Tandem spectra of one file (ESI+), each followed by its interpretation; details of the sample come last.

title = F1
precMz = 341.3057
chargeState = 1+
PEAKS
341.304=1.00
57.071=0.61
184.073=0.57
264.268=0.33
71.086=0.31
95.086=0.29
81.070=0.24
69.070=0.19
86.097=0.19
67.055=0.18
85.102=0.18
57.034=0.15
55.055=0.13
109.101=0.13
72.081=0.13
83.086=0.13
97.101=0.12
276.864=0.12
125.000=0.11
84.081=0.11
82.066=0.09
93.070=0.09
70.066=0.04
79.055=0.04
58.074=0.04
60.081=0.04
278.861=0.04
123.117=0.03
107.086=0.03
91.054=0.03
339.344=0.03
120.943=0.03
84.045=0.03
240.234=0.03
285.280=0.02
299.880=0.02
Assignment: Small ions: 123.117 C9H15+, 109.101 C8H13+, 107.086 C8H11+, 97.101 C7H13+, 95.086 C7H11+, 93.070 C7H9+, 86.097 C5H12N+, 85.102 C6H13+, 84.081 C5H10N+, 83.086 C6H11+, 82.066 C5H8N+, 81.070 C6H9+, 79.055 C6H7+, 72.081 C4H10N+, 71.086 C5H11+, 70.066 C4H8N+, 69.070 C5H9+, 67.055 C5H7+, 60.081 C3H10N+, 57.071 C4H9+, 57.034 C3H5O+, 55.055 C4H7+. RT 349 s.

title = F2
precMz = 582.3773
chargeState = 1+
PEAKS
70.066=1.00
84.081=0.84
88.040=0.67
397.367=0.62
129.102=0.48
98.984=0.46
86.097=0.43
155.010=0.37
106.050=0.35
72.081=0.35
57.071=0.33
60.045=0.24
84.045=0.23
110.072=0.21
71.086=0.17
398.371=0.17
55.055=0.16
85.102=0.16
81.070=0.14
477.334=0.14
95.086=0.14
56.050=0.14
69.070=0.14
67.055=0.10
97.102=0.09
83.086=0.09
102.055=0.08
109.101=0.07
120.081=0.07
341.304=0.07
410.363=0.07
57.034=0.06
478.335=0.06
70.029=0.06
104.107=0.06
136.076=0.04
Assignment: Tentatively the lipid LPS 22:0 (C28H56NO9P, [M+H]+). A better scan would help confirm this. RT 351 s.
Peak formulas, by exact mass: 477.334 C25H50O6P+; 410.363 C25H48NO3+; 397.367 C25H49O3+; 341.304 C21H41O3+; 155.010 C3H8O5P+; 120.081 C8H10N+; 109.101 C8H13+; 106.050 C3H8NO3+; 104.107 C5H14NO+; 102.055 C4H8NO2+; 98.984 H4O4P+; 97.102 C7H13+; 95.086 C7H11+; 88.040 C3H6NO2+; 86.097 C5H12N+; 85.102 C6H13+; 84.081 C5H10N+; 84.045 C4H6NO+; 83.086 C6H11+; 81.070 C6H9+; 72.081 C4H10N+; 71.086 C5H11+; 70.066 C4H8N+; 70.029 C3H4NO+; 69.070 C5H9+; 67.055 C5H7+; 60.045 C2H6NO+; 57.071 C4H9+; 57.034 C3H5O+; 56.050 C3H6N+; 55.055 C4H7+

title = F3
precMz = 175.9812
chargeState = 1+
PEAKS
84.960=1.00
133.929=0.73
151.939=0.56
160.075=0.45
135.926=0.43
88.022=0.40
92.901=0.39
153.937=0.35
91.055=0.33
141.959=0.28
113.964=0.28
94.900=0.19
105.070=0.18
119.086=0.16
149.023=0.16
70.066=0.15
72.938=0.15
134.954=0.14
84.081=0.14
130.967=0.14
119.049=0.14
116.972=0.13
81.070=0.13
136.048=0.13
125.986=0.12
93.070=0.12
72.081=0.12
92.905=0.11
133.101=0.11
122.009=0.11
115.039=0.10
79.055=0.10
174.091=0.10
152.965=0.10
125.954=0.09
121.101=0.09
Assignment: Reads as inorganic or metal-containing ion. A better scan would help confirm this. RT 351 s.

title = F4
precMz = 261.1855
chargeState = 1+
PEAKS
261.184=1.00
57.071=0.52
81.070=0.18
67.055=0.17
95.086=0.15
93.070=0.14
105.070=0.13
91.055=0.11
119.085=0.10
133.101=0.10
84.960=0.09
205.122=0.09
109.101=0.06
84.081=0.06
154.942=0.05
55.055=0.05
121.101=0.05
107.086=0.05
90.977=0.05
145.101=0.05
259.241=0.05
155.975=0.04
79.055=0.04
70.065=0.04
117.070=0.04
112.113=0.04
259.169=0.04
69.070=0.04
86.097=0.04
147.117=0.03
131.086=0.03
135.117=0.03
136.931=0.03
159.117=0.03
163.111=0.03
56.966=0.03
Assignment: Small ions: 159.117 C12H15+, 147.117 C11H15+, 145.101 C11H13+, 135.117 C10H15+, 133.101 C10H13+, 131.086 C10H11+, 121.101 C9H13+, 119.085 C9H11+, 117.070 C9H9+, 112.113 C7H14N+, 109.101 C8H13+, 107.086 C8H11+, 105.070 C8H9+, 95.086 C7H11+, 93.070 C7H9+, 91.055 C7H7+, 86.097 C5H12N+, 84.081 C5H10N+, 81.070 C6H9+, 79.055 C6H7+, 70.065 C4H8N+, 69.070 C5H9+, 67.055 C5H7+, 57.071 C4H9+, 55.055 C4H7+. RT 352 s.

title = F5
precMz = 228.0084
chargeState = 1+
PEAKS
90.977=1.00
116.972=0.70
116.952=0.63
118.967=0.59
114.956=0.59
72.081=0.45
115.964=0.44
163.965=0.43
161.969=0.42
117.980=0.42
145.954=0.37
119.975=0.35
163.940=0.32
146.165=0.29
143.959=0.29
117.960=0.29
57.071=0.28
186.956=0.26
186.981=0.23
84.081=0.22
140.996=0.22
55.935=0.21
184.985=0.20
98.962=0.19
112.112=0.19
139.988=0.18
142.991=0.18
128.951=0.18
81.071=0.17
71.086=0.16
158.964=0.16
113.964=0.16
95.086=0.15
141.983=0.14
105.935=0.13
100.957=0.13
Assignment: Reads as inorganic or metal-containing ion. RT 352 s.

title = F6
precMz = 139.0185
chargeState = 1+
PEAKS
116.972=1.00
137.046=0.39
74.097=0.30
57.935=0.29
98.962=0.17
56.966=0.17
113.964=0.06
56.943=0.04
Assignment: Reads as inorganic or metal-containing ion. RT 354 s.

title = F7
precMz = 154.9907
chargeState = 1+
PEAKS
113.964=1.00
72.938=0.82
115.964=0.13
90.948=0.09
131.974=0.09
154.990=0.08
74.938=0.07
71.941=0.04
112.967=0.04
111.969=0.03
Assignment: Reads as inorganic or metal-containing ion. RT 356 s.

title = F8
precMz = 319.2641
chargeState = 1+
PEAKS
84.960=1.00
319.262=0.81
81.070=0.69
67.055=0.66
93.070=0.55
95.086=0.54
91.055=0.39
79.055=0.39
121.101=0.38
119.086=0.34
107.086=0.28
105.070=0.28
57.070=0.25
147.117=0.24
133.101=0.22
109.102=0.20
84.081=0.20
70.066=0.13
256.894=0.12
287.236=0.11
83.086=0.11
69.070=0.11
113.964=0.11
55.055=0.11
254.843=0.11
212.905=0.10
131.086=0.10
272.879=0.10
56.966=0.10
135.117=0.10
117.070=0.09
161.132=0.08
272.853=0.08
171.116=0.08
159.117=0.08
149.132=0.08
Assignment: Small ions: 161.132 C12H17+, 159.117 C12H15+, 149.132 C11H17+, 147.117 C11H15+, 135.117 C10H15+, 133.101 C10H13+, 131.086 C10H11+, 121.101 C9H13+, 119.086 C9H11+, 117.070 C9H9+, 109.102 C8H13+, 107.086 C8H11+, 105.070 C8H9+, 95.086 C7H11+, 93.070 C7H9+, 91.055 C7H7+, 84.081 C5H10N+, 83.086 C6H11+, 81.070 C6H9+, 79.055 C6H7+, 70.066 C4H8N+, 69.070 C5H9+, 67.055 C5H7+, 57.070 C4H9+, 55.055 C4H7+. RT 356 s.

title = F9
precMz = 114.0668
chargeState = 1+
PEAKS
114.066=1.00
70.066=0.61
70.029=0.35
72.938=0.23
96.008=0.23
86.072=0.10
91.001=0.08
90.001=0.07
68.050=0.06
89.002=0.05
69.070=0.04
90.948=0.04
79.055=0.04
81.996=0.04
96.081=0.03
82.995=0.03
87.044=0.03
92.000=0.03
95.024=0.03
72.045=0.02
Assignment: Composition C4H8N3O+; not identified further. RT 357 s.

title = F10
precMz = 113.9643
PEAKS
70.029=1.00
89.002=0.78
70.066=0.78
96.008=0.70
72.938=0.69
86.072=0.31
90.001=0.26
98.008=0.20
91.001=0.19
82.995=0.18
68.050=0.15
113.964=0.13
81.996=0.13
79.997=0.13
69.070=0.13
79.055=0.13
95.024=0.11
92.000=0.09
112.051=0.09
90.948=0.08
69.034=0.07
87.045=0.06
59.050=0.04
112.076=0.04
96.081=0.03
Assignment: Unassigned. RT 357 s.

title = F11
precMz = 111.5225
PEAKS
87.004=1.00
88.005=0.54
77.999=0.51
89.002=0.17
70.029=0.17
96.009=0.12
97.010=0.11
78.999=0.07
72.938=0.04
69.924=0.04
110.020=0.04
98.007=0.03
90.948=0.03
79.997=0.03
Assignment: No annotation. RT 358 s.

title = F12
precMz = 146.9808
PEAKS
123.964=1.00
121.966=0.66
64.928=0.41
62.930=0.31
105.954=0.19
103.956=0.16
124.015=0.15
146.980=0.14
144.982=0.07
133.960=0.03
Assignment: Reads as inorganic or metal-containing ion. RT 359 s.

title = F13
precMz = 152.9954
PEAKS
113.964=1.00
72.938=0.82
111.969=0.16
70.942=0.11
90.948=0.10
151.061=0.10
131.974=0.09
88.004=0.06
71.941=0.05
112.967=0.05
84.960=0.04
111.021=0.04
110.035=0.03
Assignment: Reads as inorganic or metal-containing ion. RT 359 s.

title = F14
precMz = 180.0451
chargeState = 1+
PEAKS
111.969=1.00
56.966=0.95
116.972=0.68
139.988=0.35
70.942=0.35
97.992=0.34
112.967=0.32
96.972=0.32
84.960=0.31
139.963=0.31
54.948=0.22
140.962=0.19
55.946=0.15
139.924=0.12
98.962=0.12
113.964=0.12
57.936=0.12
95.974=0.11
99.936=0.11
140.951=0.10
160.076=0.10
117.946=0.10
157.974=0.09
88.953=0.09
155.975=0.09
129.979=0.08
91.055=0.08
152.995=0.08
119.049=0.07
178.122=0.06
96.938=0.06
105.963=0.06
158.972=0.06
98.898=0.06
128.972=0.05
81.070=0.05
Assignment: Reads as inorganic or metal-containing ion. RT 361 s.

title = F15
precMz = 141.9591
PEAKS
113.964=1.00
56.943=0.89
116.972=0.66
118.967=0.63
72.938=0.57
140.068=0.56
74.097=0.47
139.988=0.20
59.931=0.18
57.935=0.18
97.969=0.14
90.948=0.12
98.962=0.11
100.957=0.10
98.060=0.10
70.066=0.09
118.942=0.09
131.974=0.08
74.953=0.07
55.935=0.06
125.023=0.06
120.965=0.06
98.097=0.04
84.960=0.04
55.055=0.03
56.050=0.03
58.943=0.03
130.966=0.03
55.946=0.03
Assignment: Reads as inorganic or metal-containing ion. RT 362 s.

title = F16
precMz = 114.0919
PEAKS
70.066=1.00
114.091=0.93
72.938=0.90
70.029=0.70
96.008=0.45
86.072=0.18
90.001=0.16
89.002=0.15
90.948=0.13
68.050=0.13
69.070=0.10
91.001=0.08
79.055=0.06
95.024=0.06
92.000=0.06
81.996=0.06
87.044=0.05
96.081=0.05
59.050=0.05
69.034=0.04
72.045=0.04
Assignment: Ion C6H12NO+, likely [M+H]+ of C6H11NO; structure open. RT 362 s.

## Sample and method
Organism or sample type: Mus musculus
MS platform: Q Exactive Plus
Health: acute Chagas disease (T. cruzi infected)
Treatment: vehicle
Intestine segment position: A
Time: 10 days of treatment
Material: large intestine tissue
Project: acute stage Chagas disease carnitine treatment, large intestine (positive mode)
